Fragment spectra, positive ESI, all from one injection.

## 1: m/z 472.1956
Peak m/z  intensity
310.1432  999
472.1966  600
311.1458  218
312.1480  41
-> Best ion formula, uncertain: C25H30NO8+. Confidence 0.59. RT 194 s.
Peaks: 472.1966 = C25H30NO8+ (precursor); 310.1432 = C19H20NO3+

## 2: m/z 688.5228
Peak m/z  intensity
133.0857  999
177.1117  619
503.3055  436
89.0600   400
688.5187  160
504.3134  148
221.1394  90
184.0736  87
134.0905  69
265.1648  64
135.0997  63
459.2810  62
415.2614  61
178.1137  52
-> Ion C34H74NO12+, likely [M+NH4]+ of C34H70O12; structure open. Class: Organooxygen compounds. Confidence 0.76. RT 463 s.
Peaks: 688.5187 = C34H74NO12+ (precursor); 503.3055 = C22H47O12+; 459.2810 = C20H43O11+; 265.1648 = C12H25O6+; 221.1394 = C10H21O5+; 177.1117 = C8H17O4+; 133.0857 = C6H13O3+; 89.0600 = C4H9O2+

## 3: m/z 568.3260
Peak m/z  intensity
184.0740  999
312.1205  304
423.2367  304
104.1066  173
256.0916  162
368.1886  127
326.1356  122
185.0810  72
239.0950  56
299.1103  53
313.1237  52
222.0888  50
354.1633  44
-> A weak lead: PC 18:1;O2, C26H50NO10P, [M+H]+. Confidence 0.58. RT 384 s.
Peaks: 423.2367 = C23H35O7+; 326.1356 = C12H25NO7P+; 299.1103 = C14H19O7+; 222.0888 = C8H17NO4P+; 185.0810 = C9H13O4+; 104.1066 = C5H14NO+

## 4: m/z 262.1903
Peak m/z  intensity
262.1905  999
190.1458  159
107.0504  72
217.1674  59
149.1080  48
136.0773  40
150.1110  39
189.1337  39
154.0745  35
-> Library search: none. No confident formula. Mass differences fit CH3NO to 217.1674. RT 98 s.

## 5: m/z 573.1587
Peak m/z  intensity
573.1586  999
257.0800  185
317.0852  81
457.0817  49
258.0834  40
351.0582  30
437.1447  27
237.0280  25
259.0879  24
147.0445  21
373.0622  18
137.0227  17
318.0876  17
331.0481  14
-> Best ion formula, uncertain: C26H30NaO13+. This scan alone may not settle the call. Confidence 0.77. RT 226 s.
Peaks: 573.1586 = C26H30NaO13+ (precursor); 351.0582 = C12H15O12+; 147.0445 = C9H7O2+; 137.0227 = C7H5O3+

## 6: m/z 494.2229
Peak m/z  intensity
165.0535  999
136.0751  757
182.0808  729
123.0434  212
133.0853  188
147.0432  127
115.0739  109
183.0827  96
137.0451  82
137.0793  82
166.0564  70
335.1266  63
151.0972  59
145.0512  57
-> Best ion formula, uncertain: C21H36NO12+. Confidence 0.52. RT 22 s.
Peaks: 182.0808 = C9H12NO3+; 165.0535 = C9H9O3+; 151.0972 = C6H15O4+; 147.0432 = C9H7O2+; 137.0451 = C4H9O5+; 136.0751 = C8H10NO+; 133.0853 = C6H13O3+; 123.0434 = C7H7O2+; 115.0739 = C6H11O2+

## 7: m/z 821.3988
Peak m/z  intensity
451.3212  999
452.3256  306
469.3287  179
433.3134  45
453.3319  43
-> Ion C42H61O16+, likely [M+H]+ of C42H60O16; structure open. Confidence 0.84. RT 316 s.
Possible structures for C42H60O16 [M+H]+ (probability): Licoricesaponin E2, CC12CC(OC1=O)C1(C)CCC3(C)C(=CC(=O)C4C5(C)CCC(OC6OC(C(=O)O)C(O)C(O)C6OC6OC(C(=O)O)C(O)C(O)C6O)C(C)(C)C5CCC43C)C1C2 0.28; CC1(C(=O)O)C=C2C3=CC(=O)C4C5(C)CCC(OC6OC(C(=O)O)C(O)C(O)C6OC6OC(C(=O)O)C(O)C(O)C6O)C(C)(C)C5CCC4(C)C3(C)CCC2(C)CC1 0.08; something else 0.64
Peaks: 469.3287 = C30H45O4+; 451.3212 = C30H43O3+

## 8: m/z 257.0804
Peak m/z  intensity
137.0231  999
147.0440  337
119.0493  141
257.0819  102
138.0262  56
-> [M+H]+ of C15H12O4; probably isoliquiritigenin, O=C(C=Cc1ccc(O)cc1)c1ccc(O)cc1O or a near isomer. Class: Linear 1,3-diarylpropanoids. Confidence 0.87. RT 313 s.
Possible structures for C15H12O4 [M+H]+ (probability): isoliquiritigenin, O=C(C=Cc1ccc(O)cc1)c1ccc(O)cc1O 0.21; Liquiritigenin, O=C1CC(c2ccc(O)cc2)Oc2cc(O)ccc21 0.12; something else 0.67
Peaks: 257.0819 = C15H13O4+ (precursor); 147.0440 = C9H7O2+; 137.0231 = C7H5O3+; 119.0493 = C8H7O+

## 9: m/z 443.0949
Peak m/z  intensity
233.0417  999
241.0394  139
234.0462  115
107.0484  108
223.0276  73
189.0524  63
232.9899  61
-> Best ion formula, uncertain: C20H20NaO10+. Confidence 0.70. RT 72 s.
Peaks: 233.0417 = C10H10NaO5+; 232.9899 = C5H6NaO9+; 189.0524 = C9H10NaO3+; 107.0484 = C7H7O+

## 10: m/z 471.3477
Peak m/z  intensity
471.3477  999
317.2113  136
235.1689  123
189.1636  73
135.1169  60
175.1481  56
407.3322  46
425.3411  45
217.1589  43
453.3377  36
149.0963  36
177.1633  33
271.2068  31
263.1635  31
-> [M+H]+ of C30H46O4; best candidate, uncertain: enoxolone, CC1(C(=O)O)CCC2(C)CCC3(C)C(=CC(=O)C4C5(C)CCC(O)C(C)(C)C5CCC43C)C2C1. Confidence 0.57. RT 443 s.
Possible structures for C30H46O4 [M+H]+ (probability): enoxolone, CC1(C(=O)O)CCC2(C)CCC3(C)C(=CC(=O)C4C5(C)CCC(O)C(C)(C)C5CCC43C)C2C1 0.57; something else 0.43
Peaks: 471.3477 = C30H47O4+ (precursor); 453.3377 = C30H45O3+; 425.3411 = C29H45O2+; 407.3322 = C29H43O+; 317.2113 = C20H29O3+; 271.2068 = C19H27O+; 263.1635 = C16H23O3+; 235.1689 = C15H23O2+; 217.1589 = C15H21O+; 189.1636 = C14H21+; 177.1633 = C13H21+; 175.1481 = C13H19+; 149.0963 = C10H13O+; 135.1169 = C10H15+

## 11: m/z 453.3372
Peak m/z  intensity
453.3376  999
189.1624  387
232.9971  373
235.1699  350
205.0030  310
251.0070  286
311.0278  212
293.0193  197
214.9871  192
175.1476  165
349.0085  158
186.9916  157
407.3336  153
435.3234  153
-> Ion C30H45O3+, likely [M+H]+ of C30H44O3; structure open. RT 337 s.

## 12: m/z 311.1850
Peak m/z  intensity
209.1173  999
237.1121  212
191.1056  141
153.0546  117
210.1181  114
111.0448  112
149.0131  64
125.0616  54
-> Ion C17H27O5+, likely [M+H]+ of C17H26O5; structure open. Confidence 0.90. RT 356 s.
Peaks: 237.1121 = C13H17O4+; 209.1173 = C12H17O3+; 191.1056 = C12H15O2+; 153.0546 = C8H9O3+; 111.0448 = C6H7O2+

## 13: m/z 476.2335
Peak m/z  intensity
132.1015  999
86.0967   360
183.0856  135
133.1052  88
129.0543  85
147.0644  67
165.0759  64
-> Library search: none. Tentative formulas, best first: C18H38NO13+ 0.56. If C18H38NO13+: assigned ions: 183.0856 C6H15O6+, 165.0759 C6H13O5+, 147.0644 C6H11O4+, 129.0543 C6H9O3+. RT 23 s.

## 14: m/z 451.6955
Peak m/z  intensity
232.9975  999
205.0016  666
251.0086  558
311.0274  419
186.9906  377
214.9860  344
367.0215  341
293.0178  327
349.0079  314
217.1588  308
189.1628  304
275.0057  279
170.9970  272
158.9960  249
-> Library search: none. No confident formula. RT 329 s.

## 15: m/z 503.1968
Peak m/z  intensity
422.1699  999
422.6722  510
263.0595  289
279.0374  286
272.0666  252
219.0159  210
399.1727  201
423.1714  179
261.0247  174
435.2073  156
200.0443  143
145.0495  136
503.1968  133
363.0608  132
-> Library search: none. No confident formula. RT 288 s.

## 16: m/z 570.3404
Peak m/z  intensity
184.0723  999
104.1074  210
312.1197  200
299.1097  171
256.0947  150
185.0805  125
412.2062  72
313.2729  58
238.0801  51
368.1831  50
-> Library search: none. Tentative formulas, best first: C31H49NNaO7+ 0.21. Fragments with one fitting formula: 104.1074 C5H14NO+. RT 408 s.

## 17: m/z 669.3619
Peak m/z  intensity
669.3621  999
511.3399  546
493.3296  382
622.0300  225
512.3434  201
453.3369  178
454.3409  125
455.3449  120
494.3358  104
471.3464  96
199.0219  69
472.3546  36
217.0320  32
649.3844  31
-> Tentatively CC1(C(=O)O)CCC2(C)CCC3(C)C(=CC(=O)C4C5(C)CCC(OC6OC(C(=O)O)C(O)C(O)C6O)C(C)(C)C5CCC43C)C2C1 or a related isomer (C36H54O10, [M+Na]+). This ion alone may not settle the call. Confidence 0.57. RT 371 s.
Peaks: 669.3621 = C36H54NaO10+ (precursor); 493.3296 = C30H46NaO4+; 217.0320 = C6H10NaO7+

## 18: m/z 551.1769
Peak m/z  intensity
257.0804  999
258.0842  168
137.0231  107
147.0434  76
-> [M+H]+ of C26H30O13; probably Isoliquiritin apioside, O=C(C=Cc1ccc(OC2OC(CO)C(O)C(O)C2OC2OCC(O)(CO)C2O)cc1)c1ccc(O)cc1O or a near isomer. Class: Flavonoids. Confidence 0.72. RT 254 s.
Possible structures for C26H30O13 [M+H]+ (probability): Neoliquiritin 2''-apioside, O=C1CC(c2ccc(O)cc2)Oc2cc(OC3OC(CO)C(O)C(O)C3OC3OCC(O)(CO)C3O)ccc21 0.26; Liquiritin apioside, O=C1CC(c2ccc(OC3OC(CO)C(O)C(O)C3OC3OCC(O)(CO)C3O)cc2)Oc2cc(O)ccc21 0.16; Isoliquiritin apioside, O=C(C=Cc1ccc(OC2OC(CO)C(O)C(O)C2OC2OCC(O)(CO)C2O)cc1)c1ccc(O)cc1O 0.09; Liguiritigenin-7-O-apiosyl-4'-O-glucoside, O=C1CC(c2ccc(OC3OC(CO)C(O)C(O)C3O)cc2)Oc2cc(OC3OCC(O)(CO)C3O)ccc21 0.05; something else 0.44
Peaks: 257.0804 = C15H13O4+; 147.0434 = C9H7O2+; 137.0231 = C7H5O3+

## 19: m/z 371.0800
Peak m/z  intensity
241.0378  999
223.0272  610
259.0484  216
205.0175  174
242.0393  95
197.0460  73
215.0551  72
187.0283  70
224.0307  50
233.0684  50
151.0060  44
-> Reads as metal adduct ion. Confidence 0.77. RT 174 s.

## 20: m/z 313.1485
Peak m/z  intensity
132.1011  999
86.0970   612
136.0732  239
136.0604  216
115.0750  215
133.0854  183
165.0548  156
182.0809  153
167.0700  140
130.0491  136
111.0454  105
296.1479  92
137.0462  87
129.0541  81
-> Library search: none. No confident formula. Mass differences fit C6H12O6 to 133.0854. Fragments with one fitting formula: 111.0454 C6H7O2+, 86.0970 C5H12N+. RT 22 s.

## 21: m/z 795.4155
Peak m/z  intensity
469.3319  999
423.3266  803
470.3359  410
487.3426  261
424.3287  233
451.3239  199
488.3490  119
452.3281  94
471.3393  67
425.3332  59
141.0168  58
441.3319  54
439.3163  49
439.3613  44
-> Best ion formula, uncertain: C41H63O15+. Confidence 0.66. RT 318 s.
Peaks: 487.3426 = C30H47O5+; 469.3319 = C30H45O4+; 423.3266 = C29H43O2+; 141.0168 = C6H5O4+

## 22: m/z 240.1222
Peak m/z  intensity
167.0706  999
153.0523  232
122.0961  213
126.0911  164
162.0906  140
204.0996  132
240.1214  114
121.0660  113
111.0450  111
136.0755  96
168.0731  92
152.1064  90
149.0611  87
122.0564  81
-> Ion C12H18NO4+, likely [M+H]+ of C12H17NO4; structure open. Confidence 0.89. RT 27 s.
Peaks: 240.1214 = C12H18NO4+ (precursor); 167.0706 = C9H11O3+; 162.0906 = C10H12NO+; 152.1064 = C9H14NO+; 136.0755 = C8H10NO+; 126.0911 = C7H12NO+; 122.0961 = C8H12N+; 121.0660 = C8H9O+; 111.0450 = C6H7O2+

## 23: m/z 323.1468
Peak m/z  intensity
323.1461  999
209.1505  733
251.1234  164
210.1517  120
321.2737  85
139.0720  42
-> Ion C15H24NaO6+, likely [M+Na]+ of C15H24O6; structure open. This scan alone may not settle the call. Confidence 0.71. RT 359 s.
Peaks: 323.1461 = C15H24NaO6+ (precursor); 251.1234 = C12H20NaO4+; 209.1505 = C11H22NaO2+; 139.0720 = C6H12NaO2+

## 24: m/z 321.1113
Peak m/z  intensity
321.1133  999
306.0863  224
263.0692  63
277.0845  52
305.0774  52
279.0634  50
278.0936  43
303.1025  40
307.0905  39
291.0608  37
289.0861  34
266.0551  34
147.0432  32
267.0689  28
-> Ion C20H17O4+, likely [M+H]+ of C20H16O4; structure open. Confidence 0.75. RT 318 s.
Peaks: 321.1133 = C20H17O4+ (precursor); 303.1025 = C20H15O3+; 289.0861 = C19H13O3+; 279.0634 = C17H11O4+; 277.0845 = C18H13O3+; 263.0692 = C17H11O3+; 147.0432 = C9H7O2+

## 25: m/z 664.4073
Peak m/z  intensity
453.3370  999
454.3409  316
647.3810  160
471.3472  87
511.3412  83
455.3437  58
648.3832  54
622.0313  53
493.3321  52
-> Tentatively CC1(C(=O)O)CCC2(C)CCC3(C)C(=CC(=O)C4C5(C)CCC(OC6OC(C(=O)O)C(O)C(O)C6O)C(C)(C)C5CCC43C)C2C1 or a related isomer (C36H54O10, [M+NH4]+). Confidence 0.62. RT 371 s.
Possible structures for C36H54O10 [M+NH4]+ (probability): CC1(C(=O)O)CCC2(C)CCC3(C)C(=CC(=O)C4C5(C)CCC(OC6OC(C(=O)O)C(O)C(O)C6O)C(C)(C)C5CCC43C)C2C1 0.62; CC1(C(=O)O)CCC2(C)CCC3(C)C(=CC(=O)C4C5(C)CCC(OC(=O)C(O)C(O)C(O)C(O)C=O)C(C)(C)C5CCC43C)C2C1 0.10; something else 0.28
Peaks: 647.3810 = C36H55O10+; 511.3412 = C32H47O5+; 471.3472 = C30H47O4+; 453.3370 = C30H45O3+

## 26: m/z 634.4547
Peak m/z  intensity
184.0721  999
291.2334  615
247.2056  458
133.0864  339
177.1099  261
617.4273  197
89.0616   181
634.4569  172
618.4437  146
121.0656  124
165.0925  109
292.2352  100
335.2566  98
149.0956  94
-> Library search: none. No confident formula. Mass differences fit NH3 to 617.4273. Fragments with one fitting formula: 121.0656 C8H9O+. RT 457 s.

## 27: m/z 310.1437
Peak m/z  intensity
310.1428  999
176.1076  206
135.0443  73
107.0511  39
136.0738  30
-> Ion C19H20NO3+, likely [M+H]+ of C19H19NO3; structure open. Confidence 0.75. RT 228 s.
Peaks: 310.1428 = C19H20NO3+ (precursor); 176.1076 = C11H14NO+; 135.0443 = C8H7O2+

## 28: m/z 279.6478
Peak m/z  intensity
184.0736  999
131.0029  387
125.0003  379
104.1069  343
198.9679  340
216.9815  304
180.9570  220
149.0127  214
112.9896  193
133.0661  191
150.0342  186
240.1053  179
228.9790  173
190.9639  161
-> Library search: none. No confident formula. RT 409 s.

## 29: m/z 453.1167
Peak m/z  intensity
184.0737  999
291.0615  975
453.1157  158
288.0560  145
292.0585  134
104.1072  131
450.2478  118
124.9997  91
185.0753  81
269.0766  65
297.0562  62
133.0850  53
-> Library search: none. No confident formula. Mass differences fit C6H10O5 to 291.0615. Fragments with one fitting formula: 104.1072 C5H14NO+. RT 258 s.

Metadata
Source given for the study: food metagenome
Acquired on: maXis
Preparation in this study: Standard ethanol extraction of food; C18 reversed-phase UHPLC, Bruker maXis Impact, positive polarity LC-MS/MS.
Method: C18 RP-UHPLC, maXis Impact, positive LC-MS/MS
Extract: ethanol
Material: Almonds_NFS
Study: GFOP - Food - Plate13 complex
Keywords: Global FoodOmics, GFOP, food, complex foods, metabolome, microbiome
Repository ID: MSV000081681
